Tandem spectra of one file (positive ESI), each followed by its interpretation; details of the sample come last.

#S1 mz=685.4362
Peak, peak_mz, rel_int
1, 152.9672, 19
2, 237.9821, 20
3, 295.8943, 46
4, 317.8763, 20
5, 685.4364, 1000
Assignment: The ion is C42H63NaO4P+. Another ion of the same compound would help confirm this. RT = 11.7 min

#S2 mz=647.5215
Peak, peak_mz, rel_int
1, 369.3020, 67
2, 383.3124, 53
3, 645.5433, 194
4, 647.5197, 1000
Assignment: Ion formula probably C38H72NaO6+. RT = 11.2 min

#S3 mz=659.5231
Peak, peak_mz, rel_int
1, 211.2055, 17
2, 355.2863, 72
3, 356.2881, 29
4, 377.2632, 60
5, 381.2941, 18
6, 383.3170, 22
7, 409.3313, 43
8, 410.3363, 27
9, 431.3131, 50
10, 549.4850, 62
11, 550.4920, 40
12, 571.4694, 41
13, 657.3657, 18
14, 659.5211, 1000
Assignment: The ion is C39H72NaO6+. Class: Glycerolipids. (p = 1.00). RT = 10.3 min.
Peaks:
- 211.2055 C14H27O+
- 383.3170 C23H43O4+
- 409.3313 C25H45O4+
- 431.3131 C25H44NaO4+
- 549.4850 C33H66NaO4+
- 571.4694 C35H64NaO4+ (loss of C4H8O2)
- 659.5211 C39H72NaO6+ precursor

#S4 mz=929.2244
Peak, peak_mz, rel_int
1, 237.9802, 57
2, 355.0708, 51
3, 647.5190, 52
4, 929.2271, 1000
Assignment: Reads as siloxane background ion. A better scan would help confirm this. (p = 0.93). RT = 11.4 min

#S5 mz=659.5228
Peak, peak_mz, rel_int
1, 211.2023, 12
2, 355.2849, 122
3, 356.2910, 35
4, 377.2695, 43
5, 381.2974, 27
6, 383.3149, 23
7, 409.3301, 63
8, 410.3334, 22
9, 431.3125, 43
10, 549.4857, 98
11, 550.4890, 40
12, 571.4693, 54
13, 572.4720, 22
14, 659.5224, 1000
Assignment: Ion formula probably C39H72NaO6+. RT = 10.5 min.
Peaks:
- 355.2849 C21H39O4+
- 377.2695 C23H37O4+
- 381.2974 C21H42NaO4+
- 431.3125 C25H44NaO4+
- 571.4693 C35H64NaO4+ (loss of C4H8O2)
- 659.5224 C39H72NaO6+ precursor

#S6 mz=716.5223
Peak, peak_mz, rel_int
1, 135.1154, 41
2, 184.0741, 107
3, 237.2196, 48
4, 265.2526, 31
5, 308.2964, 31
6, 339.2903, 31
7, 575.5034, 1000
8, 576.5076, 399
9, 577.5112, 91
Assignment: The ion is C39H75NO8P+. A better scan would help confirm this. (p = 0.98). RT = 9.6 min.
Peaks:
- 184.0741 C5H15NO4P+
- 575.5034 C37H67O4+

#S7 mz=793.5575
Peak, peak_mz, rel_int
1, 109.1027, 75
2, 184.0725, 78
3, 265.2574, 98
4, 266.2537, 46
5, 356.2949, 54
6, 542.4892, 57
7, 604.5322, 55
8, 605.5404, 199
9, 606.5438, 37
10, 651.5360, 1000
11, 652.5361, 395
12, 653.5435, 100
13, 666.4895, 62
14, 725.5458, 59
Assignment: The ion is C45H79NO8P+. Class: Glycerophospholipids. What was isolated is the M+1 isotope of that ion. (p = 0.90). RT = 9.6 min

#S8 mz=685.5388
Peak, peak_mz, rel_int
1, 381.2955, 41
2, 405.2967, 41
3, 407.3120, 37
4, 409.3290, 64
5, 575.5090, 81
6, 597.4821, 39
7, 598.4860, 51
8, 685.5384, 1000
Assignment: Ion formula probably C41H74NaO6+. A better scan would help confirm this. RT = 10.6 min

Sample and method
Acquired on: maXis
Study design: Metabolite profiling of commercial and homemade yogurts, milk with yogurt culture, and organic milk from a food metabolomics class project. Samples differ by product type and brand, with a few runs of solvent blanks and standards.
This injection: method: C18 reverse phase, positive ESI, maXis Impact; run type: blank
Title: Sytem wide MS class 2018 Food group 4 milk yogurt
Keywords: yogurt, milk, food, GFOP
Repository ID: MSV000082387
